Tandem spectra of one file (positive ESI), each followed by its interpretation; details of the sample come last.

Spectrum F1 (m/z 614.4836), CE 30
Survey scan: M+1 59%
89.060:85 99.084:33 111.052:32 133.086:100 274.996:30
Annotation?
Likely formula C31H64O10 ([M+NH4]+, ion C31H68NO10+). It comes off at 9.4 min.
Fragment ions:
  133.086 C6H13O3+
  89.060 C4H9O2+
Chance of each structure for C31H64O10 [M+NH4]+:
  CCCCCCCCCCCCCOCCOCCOCCOCCOCCOCCOCCOCCOCCO (0.24)
  other (0.76)

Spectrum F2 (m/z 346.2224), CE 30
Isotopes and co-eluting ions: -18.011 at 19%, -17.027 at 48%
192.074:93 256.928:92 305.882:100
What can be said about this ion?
Ion formula probably C17H32NO6+. A better scan would help confirm this. Some main peaks are unassigned, so the spectrum may be mixed. It comes off at 9.4 min.

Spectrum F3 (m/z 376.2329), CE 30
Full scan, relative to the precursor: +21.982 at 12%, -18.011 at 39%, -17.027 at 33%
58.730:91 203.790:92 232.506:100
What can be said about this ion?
Ion formula probably C18H34NO7+. A better scan would help confirm this. Some main peaks are unassigned, so the spectrum may be mixed. It comes off at 9.4 min.

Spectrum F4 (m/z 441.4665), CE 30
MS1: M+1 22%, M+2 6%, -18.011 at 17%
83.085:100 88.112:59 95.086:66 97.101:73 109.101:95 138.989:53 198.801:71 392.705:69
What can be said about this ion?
[M+H]+ of C29H60O2; a weak lead is nonacosane-1,18-diol, CCCCCCCCCCCC(O)CCCCCCCCCCCCCCCCCO or something close to it. A better scan would help confirm this. It comes off at 9.4 min.
Fragment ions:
  109.101 C8H13+
  97.101 C7H13+
  95.086 C7H11+
  83.085 C6H11+
Chance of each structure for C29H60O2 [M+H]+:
  nonacosane-1,10-diol, CCCCCCCCCCCCCCCCCCCC(O)CCCCCCCCCO (0.11)
  nonacosane-1,5-diol, CCCCCCCCCCCCCCCCCCCCCCCCC(O)CCCCO (0.04)
  nonacosane-14,16-diol, CCCCCCCCCCCCCC(O)CC(O)CCCCCCCCCCCCC (0.04)
  Erythro-6,8-nonacosanediol, CCCCCCCCCCCCCCCCCCCCCC(O)CC(O)CCCCC (0.04)
  nonacosane-1,18-diol, CCCCCCCCCCCC(O)CCCCCCCCCCCCCCCCCO (0.03)
  other (0.74)

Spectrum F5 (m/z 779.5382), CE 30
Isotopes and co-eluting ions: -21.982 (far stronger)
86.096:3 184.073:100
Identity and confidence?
Ion formula probably C42H78NNaO8P+. What was isolated is the M+1 isotope of that ion. It comes off at 9.4 min.

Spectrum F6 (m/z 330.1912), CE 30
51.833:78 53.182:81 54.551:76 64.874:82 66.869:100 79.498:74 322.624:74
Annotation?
Ion formula probably C16H28NO6+. A better scan would help confirm this. Some main peaks are unassigned, so the spectrum may be mixed. The spectrum may be mixed. It comes off at 9.4 min.

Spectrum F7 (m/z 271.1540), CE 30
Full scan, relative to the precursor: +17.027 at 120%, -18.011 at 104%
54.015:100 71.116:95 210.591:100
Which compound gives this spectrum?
Ion formula probably C14H23O5+. This ion alone may not settle the call. Some main peaks are unassigned, so the spectrum may be mixed. It comes off at 9.4 min.

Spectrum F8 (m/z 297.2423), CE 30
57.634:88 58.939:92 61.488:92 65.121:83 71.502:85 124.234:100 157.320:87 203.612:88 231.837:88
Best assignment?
Ion formula probably C18H33O3+. A better scan would help confirm this. Some main peaks are unassigned, so the spectrum may be mixed. The spectrum may be mixed. It comes off at 9.4 min.

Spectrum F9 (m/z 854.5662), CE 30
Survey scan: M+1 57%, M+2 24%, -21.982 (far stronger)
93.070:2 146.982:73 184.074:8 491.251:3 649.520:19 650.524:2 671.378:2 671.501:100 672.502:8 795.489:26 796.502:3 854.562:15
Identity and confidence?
Likely formula C48H82NO8P ([M+Na]+, ion C48H82NNaO8P+). Class: Glycerophospholipids. It comes off at 9.4 min.
Fragment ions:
  854.562 C48H82NNaO8P+ (precursor)
  649.520 C46H67NO+•
  184.074 C5H15NO4P+
  146.982 C2H5NaO4P+

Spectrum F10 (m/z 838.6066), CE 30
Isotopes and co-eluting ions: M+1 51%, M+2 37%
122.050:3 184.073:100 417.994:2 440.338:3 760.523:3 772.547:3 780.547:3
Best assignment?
Ion formula probably C46H85N3O8P+. This ion alone may not settle the call. It comes off at 9.4 min.
Fragment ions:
  184.073 C5H15NO4P+

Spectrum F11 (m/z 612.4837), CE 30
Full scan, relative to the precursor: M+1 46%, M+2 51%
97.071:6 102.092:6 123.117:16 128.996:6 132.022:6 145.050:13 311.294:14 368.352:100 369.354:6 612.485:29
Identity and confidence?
Ion formula probably C35H66NO7+. It comes off at 9.4 min.
Fragment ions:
  612.485 C35H66NO7+ (precursor)
  368.352 C23H46NO2+
  311.294 C20H39O2+
  145.050 C6H9O4+
  123.117 C9H15+
  102.092 C5H12NO+
Chance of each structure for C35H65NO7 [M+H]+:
  CCCCCCCCCCCCCCCCCC(=O)OCCN1C(C)(C)CC(OC(=O)CCC(=O)OCCO)CC1(C)C (in silico) (0.20)
  other (0.80)

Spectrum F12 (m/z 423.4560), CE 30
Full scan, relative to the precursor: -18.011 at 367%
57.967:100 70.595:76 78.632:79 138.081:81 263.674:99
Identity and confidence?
Ion formula probably C29H59O+. This ion alone may not settle the call. Some main peaks are unassigned, so the spectrum may be mixed. It comes off at 9.4 min.

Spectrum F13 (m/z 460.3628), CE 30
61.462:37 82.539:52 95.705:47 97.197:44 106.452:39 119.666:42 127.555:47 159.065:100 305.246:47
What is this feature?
Composition C25H50NO6+; not identified further. A better scan would help confirm this. Some main peaks are unassigned, so the spectrum may be mixed. The spectrum may be mixed. It comes off at 9.4 min.

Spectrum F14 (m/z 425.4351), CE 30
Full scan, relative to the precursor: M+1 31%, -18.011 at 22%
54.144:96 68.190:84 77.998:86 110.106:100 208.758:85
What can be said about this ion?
Ion formula probably C28H57O2+. A better scan would help confirm this. Some main peaks are unassigned, so the spectrum may be mixed. It comes off at 9.4 min.

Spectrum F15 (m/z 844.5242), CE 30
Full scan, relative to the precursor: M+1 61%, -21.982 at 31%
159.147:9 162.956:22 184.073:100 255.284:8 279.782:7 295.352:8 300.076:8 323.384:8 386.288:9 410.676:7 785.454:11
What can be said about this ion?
A weak lead: PC 38:6, C46H80NO8P, [M+K]+. This ion alone may not settle the call. It comes off at 9.4 min.
Fragment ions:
  386.288 C21H40NO5+
  300.076 C11H20KNO4P+
  162.956 C2H5KO4P+

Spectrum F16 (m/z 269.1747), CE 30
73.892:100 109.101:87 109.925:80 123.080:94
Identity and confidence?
Ion formula probably C15H25O4+. A better scan would help confirm this. The spectrum may be mixed. It comes off at 9.4 min.
Fragment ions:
  123.080 C8H11O+
  109.101 C8H13+

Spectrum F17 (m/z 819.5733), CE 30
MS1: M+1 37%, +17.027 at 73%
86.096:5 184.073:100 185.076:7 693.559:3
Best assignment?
Ion formula probably C47H81NO8P+. What was isolated is the M+1 isotope of that ion. It comes off at 9.4 min.

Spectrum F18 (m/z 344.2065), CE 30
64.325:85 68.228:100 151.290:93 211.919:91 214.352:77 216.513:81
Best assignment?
Ion formula probably C17H30NO6+. This ion alone may not settle the call. Some main peaks are unassigned, so the spectrum may be mixed. The spectrum may be mixed. It comes off at 9.4 min.

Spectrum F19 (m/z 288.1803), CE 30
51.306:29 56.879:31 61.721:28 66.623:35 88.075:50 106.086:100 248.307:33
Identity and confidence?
Ion formula probably C14H26NO5+. Some main peaks are unassigned, so the spectrum may be mixed. The spectrum may be mixed. It comes off at 9.4 min.

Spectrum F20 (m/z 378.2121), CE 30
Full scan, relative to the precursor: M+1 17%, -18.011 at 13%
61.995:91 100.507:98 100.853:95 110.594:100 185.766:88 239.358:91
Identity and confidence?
Composition C17H32NO8+; not identified further. A better scan would help confirm this. Some main peaks are unassigned, so the spectrum may be mixed. It comes off at 9.4 min.

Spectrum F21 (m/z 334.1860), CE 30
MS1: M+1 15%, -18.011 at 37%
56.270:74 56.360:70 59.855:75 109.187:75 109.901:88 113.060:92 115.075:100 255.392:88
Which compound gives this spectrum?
Ion formula probably C15H28NO7+. Some main peaks are unassigned, so the spectrum may be mixed. It comes off at 9.4 min.

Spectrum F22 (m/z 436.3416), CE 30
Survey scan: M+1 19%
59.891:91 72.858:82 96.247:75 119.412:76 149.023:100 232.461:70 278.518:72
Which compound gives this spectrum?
Composition C26H46NO4+; not identified further. A better scan would help confirm this. Some main peaks are unassigned, so the spectrum may be mixed. It comes off at 9.4 min.

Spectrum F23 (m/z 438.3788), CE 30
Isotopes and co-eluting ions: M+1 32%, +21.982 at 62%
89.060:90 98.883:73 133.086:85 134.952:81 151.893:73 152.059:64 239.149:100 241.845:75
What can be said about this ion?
Ion formula probably C23H52NO6+. Some main peaks are unassigned, so the spectrum may be mixed. It comes off at 9.4 min.

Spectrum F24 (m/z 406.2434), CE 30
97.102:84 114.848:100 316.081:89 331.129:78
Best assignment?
Ion formula probably C19H36NO8+. A better scan would help confirm this. Some main peaks are unassigned, so the spectrum may be mixed. The spectrum may be mixed. It comes off at 9.4 min.

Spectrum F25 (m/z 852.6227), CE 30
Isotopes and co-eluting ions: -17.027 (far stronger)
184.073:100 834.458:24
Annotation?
Ion formula probably C47H87N3O8P+. This ion alone may not settle the call. It comes off at 9.4 min.
Fragment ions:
  184.073 C5H15NO4P+

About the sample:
Species: Caenorhabditis elegans
Mass spectrometer: Thermo Orbitrap ID-X Tribrid
Run details: material: whole worms (day 1 adults); method: positive mode lipidomics, C18; medium: NGM plates with OP50, 51 mM NaCl; time: day 1 adult; genotype: osm-8(dr170) ptr-23(dr180) double mutant; sample source: C.Elegans tissue
Dataset: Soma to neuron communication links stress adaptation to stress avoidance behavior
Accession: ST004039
